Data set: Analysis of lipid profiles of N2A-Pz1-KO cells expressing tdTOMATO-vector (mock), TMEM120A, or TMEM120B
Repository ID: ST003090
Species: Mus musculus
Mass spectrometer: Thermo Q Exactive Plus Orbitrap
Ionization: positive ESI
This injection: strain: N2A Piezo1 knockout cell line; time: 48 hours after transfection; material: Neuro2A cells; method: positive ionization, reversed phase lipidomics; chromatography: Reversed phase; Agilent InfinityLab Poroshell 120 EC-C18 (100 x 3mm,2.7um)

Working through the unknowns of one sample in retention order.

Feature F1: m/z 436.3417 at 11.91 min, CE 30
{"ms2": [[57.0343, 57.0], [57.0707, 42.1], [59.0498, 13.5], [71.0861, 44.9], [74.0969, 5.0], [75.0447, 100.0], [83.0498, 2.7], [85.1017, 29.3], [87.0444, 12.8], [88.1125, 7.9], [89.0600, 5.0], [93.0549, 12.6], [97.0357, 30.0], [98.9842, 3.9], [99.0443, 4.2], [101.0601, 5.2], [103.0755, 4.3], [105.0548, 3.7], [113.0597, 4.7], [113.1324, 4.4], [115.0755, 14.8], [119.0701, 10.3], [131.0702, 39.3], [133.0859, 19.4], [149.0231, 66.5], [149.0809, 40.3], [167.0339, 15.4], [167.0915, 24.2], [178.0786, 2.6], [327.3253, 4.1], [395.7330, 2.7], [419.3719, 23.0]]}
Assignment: Tentative composition C26H46NO4+. This scan alone may not settle the call. (p = 0.83) The spectrum may be mixed.
Annotated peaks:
  57.0343: C3H5O+
  57.0707: C4H9+
  59.0498: C3H7O+
  71.0861: C5H11+
  74.0969: C4H12N+
  75.0447: C3H7O2+
  85.1017: C6H13+
  87.0444: C4H7O2+
  88.1125: C5H14N+
  93.0549: C3H9O3+
  99.0443: C5H7O2+
  101.0601: C5H9O2+
  103.0755: C5H11O2+
  113.0597: C6H9O2+
  113.1324: C8H17+
  115.0755: C6H11O2+
  119.0701: C5H11O3+
  131.0702: C6H11O3+
  149.0231: C8H5O3+
  149.0809: C6H13O4+
  167.0339: C8H7O4+
Possible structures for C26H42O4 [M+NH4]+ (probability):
  Diisononyl phthalate, CC(C)CCCCCCOC(=O)c1ccccc1C(=O)OCCCCCCC(C)C 20%
  other 80%

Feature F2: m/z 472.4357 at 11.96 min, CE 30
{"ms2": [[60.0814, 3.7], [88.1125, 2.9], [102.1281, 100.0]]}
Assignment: Tentative composition C28H58NO4+. This scan alone may not settle the call. (p = 0.82).
Annotated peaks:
  102.1281: C6H16N+

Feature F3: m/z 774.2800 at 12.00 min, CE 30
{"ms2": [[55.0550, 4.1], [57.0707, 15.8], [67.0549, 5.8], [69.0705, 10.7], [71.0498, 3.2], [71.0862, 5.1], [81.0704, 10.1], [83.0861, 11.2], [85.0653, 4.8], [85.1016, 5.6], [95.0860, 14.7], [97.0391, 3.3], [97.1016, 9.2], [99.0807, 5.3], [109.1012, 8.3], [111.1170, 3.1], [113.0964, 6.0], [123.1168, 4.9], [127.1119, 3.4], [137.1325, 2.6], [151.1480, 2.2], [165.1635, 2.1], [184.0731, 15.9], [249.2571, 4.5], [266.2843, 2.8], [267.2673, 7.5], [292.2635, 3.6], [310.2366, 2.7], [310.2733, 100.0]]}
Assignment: Small ions: 113.0964 C7H13O+, 109.1012 C8H13+, 99.0807 C6H11O+, 97.1016 C7H13+, 95.0860 C7H11+, 85.1016 C6H13+, 83.0861 C6H11+, 81.0704 C6H9+, 69.0705 C5H9+.

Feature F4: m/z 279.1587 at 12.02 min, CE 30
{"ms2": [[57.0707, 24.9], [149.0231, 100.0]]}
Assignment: C16H23O4+; most likely C16H22O4 as [M+H]+. No structure assigned. Likely class: Benzene and substituted derivatives. (p = 1.00).
Annotated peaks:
  57.0707: C4H9+
  149.0231: C8H5O3+
Possible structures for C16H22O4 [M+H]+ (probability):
  Dibutyl phthalate, CCCCOC(=O)c1ccccc1C(=O)OCCCC 30%
  Diisobutyl phthalate, CC(C)COC(=O)c1ccccc1C(=O)OCC(C)C 11%
  other 59%

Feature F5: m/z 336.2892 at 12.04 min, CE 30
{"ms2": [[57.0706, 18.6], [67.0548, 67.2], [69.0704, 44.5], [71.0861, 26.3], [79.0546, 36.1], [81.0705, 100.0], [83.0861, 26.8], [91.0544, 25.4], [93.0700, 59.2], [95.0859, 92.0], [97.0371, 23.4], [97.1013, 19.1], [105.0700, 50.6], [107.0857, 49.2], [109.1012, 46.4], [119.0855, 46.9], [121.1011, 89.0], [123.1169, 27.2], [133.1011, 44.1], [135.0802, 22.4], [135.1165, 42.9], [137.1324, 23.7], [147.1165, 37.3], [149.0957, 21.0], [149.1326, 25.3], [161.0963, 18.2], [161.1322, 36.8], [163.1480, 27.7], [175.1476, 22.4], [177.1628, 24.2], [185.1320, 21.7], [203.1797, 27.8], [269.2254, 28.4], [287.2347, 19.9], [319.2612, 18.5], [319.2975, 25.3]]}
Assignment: Tentatively the lipid FA 20:4 methyl ester (C21H34O2, [M+NH4]+). (p = 0.52).
Annotated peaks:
  57.0706: C4H9+
  67.0548: C5H7+
  69.0704: C5H9+
  71.0861: C5H11+
  79.0546: C6H7+
  81.0705: C6H9+
  83.0861: C6H11+
  91.0544: C7H7+
  93.0700: C7H9+
  95.0859: C7H11+
  97.1013: C7H13+
  105.0700: C8H9+
  107.0857: C8H11+
  109.1012: C8H13+
  119.0855: C9H11+
  121.1011: C9H13+
  123.1169: C9H15+
  133.1011: C10H13+
  135.0802: C9H11O+
  135.1165: C10H15+
  137.1324: C10H17+
  147.1165: C11H15+
  149.0957: C10H13O+
  149.1326: C11H17+
  161.0963: C11H13O+
  161.1322: C12H17+
  163.1480: C12H19+
  175.1476: C13H19+
  203.1797: C15H23+

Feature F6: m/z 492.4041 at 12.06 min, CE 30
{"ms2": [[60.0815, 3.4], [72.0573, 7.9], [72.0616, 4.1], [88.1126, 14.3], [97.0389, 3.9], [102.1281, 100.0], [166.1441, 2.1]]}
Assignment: Tentative composition C30H54NO4+. This scan alone may not settle the call. (p = 0.69).
Annotated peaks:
  88.1126: C5H14N+
  102.1281: C6H16N+

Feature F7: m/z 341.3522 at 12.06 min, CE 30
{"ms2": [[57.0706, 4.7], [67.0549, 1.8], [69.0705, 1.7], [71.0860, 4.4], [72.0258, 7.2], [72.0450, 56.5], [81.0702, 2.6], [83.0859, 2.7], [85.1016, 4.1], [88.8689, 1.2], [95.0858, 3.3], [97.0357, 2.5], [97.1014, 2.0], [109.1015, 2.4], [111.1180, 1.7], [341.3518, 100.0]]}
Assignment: Candidate ion formulas, none certain: C21H45N2O+, score 0.83. If right, neutral C21H44N2O, [M+H]+. If C21H45N2O+: main product ions: 109.1015 C8H13+, 95.0858 C7H11+, 85.1016 C6H13+, 83.0859 C6H11+, 81.0702 C6H9+, 72.0450 C3H6NO+, 71.0860 C5H11+, 57.0706 C4H9+.

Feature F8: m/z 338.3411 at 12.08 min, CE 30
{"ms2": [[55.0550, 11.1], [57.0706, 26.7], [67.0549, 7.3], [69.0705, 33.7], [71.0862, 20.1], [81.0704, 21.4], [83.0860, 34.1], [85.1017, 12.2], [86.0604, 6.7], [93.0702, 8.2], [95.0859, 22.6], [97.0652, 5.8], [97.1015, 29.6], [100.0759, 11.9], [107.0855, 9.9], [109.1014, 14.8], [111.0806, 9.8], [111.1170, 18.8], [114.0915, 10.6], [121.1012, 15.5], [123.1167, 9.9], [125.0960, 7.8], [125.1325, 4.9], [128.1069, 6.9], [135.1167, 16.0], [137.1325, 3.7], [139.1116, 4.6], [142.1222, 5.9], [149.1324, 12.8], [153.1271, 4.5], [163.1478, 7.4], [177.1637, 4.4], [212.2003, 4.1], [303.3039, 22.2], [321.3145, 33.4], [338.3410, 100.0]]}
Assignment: C22H44NO+; most likely C22H43NO as [M+H]+. No structure assigned. (p = 0.95).
Annotated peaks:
  55.0550: C4H7+
  57.0706: C4H9+
  67.0549: C5H7+
  69.0705: C5H9+
  71.0862: C5H11+
  81.0704: C6H9+
  83.0860: C6H11+
  85.1017: C6H13+
  86.0604: C4H8NO+
  93.0702: C7H9+
  95.0859: C7H11+
  97.0652: C6H9O+
  97.1015: C7H13+
  100.0759: C5H10NO+
  107.0855: C8H11+
  109.1014: C8H13+
  111.0806: C7H11O+
  111.1170: C8H15+
  114.0915: C6H12NO+
  121.1012: C9H13+
  123.1167: C9H15+
  125.0960: C8H13O+
  125.1325: C9H17+
  128.1069: C7H14NO+
  135.1167: C10H15+
  137.1325: C10H17+
  139.1116: C9H15O+
  142.1222: C8H16NO+
  149.1324: C11H17+
  153.1271: C10H17O+
  163.1478: C12H19+
  177.1637: C13H21+
  338.3410: C22H44NO+ precursor

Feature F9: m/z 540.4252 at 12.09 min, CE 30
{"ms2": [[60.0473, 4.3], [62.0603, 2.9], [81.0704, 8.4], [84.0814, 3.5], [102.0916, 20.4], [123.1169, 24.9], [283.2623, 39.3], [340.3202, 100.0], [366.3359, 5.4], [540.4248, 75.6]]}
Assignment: C31H58NO6+; most likely C31H57NO6 as [M+H]+. No structure assigned.

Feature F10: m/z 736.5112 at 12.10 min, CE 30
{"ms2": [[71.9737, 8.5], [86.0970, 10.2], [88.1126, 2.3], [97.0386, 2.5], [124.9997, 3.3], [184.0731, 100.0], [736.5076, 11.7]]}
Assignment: Tentatively the lipid PC 30:1;O2 (C38H74NO10P, [M+H]+). (p = 0.81).
Annotated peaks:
  86.0970: C5H12N+
  184.0731: C5H15NO4P+
  736.5076: C38H75NO10P+ precursor

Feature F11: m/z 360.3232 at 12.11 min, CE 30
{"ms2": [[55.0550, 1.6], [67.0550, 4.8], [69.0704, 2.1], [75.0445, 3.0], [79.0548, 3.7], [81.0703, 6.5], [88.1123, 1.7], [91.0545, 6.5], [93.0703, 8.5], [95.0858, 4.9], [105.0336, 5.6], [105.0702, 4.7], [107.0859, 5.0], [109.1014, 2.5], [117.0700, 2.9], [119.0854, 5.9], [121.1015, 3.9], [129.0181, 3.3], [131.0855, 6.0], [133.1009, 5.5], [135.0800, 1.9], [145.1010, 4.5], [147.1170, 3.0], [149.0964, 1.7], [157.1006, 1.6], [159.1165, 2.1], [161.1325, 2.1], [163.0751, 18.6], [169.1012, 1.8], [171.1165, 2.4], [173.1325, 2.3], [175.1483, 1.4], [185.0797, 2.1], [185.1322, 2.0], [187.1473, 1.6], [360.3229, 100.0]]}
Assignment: Ion formula C22H43NNaO+; adduct and structure open. Likely class: Fatty Acyls. Another ion of the same compound would help confirm this. (p = 0.98) The spectrum may be mixed.
Annotated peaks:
  55.0550: C4H7+
  67.0550: C5H7+
  69.0704: C5H9+
  79.0548: C6H7+
  81.0703: C6H9+
  88.1123: C5H14N+
  91.0545: C7H7+
  93.0703: C7H9+
  95.0858: C7H11+
  105.0702: C8H9+
  107.0859: C8H11+
  109.1014: C8H13+
  119.0854: C9H11+
  121.1015: C9H13+
  133.1009: C10H13+
  147.1170: C11H15+
  161.1325: C12H17+
  175.1483: C13H19+
  360.3229: C22H43NNaO+ precursor

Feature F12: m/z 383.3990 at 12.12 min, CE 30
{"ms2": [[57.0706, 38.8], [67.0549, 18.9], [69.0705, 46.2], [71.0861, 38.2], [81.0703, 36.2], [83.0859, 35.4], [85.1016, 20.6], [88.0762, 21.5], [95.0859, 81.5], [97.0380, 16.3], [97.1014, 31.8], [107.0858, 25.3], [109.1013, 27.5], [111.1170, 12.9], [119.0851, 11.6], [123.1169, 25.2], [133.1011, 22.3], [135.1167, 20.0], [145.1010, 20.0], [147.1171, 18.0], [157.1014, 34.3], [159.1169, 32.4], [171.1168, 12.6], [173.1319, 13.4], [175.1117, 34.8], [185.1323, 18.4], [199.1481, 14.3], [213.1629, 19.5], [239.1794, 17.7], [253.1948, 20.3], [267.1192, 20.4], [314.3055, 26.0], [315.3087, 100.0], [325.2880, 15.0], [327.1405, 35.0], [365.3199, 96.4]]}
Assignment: Small ions: 159.1169 C12H15+, 157.1014 C12H13+, 147.1171 C11H15+, 133.1011 C10H13+, 123.1169 C9H15+, 111.1170 C8H15+, 109.1013 C8H13+, 107.0858 C8H11+, 97.1014 C7H13+, 95.0859 C7H11+, 88.0762 C4H10NO+, 85.1016 C6H13+, 83.0859 C6H11+, 81.0703 C6H9+, 71.0861 C5H11+, 69.0705 C5H9+, 67.0549 C5H7+.

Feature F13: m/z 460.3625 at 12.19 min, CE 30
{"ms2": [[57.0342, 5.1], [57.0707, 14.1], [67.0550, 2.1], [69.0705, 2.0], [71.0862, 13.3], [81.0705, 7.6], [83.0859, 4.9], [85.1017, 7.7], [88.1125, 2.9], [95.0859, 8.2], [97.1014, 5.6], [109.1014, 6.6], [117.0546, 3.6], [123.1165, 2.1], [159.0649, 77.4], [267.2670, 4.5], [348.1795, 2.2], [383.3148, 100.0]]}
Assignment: Ion formula C25H50NO6+; adduct and structure open. (p = 0.99).
Annotated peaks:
  57.0342: C3H5O+
  57.0707: C4H9+
  71.0862: C5H11+
  81.0705: C6H9+
  83.0859: C6H11+
  85.1017: C6H13+
  95.0859: C7H11+
  97.1014: C7H13+
  109.1014: C8H13+
  159.0649: C7H11O4+

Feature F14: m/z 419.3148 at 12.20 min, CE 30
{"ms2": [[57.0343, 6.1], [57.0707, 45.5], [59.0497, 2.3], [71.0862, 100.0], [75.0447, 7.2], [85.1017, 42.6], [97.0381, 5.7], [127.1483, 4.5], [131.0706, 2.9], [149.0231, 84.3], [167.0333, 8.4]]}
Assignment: C26H43O4+; most likely C26H42O4 as [M+H]+. No structure assigned. Likely class: Benzene and substituted derivatives. (p = 0.96).
Annotated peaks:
  57.0343: C3H5O+
  57.0707: C4H9+
  71.0862: C5H11+
  75.0447: C3H7O2+
  85.1017: C6H13+
  127.1483: C9H19+
  149.0231: C8H5O3+
Possible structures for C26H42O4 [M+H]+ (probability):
  Diisononyl phthalate, CC(C)CCCCCCOC(=O)c1ccccc1C(=O)OCCCCCCC(C)C 30%
  Bis(3,5,5-trimethylhexyl) phthalate, CC(CCOC(=O)c1ccccc1C(=O)OCCC(C)CC(C)(C)C)CC(C)(C)C 5%
  bis(2,4-dimethylheptyl) benzene-1,2-dicarboxylate, CCCC(C)CC(C)COC(=O)c1ccccc1C(=O)OCC(C)CC(C)CCC 3%
  other 62%

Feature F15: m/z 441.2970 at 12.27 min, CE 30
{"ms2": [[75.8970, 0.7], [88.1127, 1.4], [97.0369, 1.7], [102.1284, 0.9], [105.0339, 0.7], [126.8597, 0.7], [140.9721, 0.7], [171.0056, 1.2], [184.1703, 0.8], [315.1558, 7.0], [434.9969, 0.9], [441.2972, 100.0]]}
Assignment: Ion formula C26H42NaO4+; adduct and structure open. This scan alone may not settle the call.

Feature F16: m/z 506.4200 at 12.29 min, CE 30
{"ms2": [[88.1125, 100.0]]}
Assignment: Candidate ion formulas, none certain: C31H56NO4+, score 0.85. Small ions: 88.1125 C5H14N+.
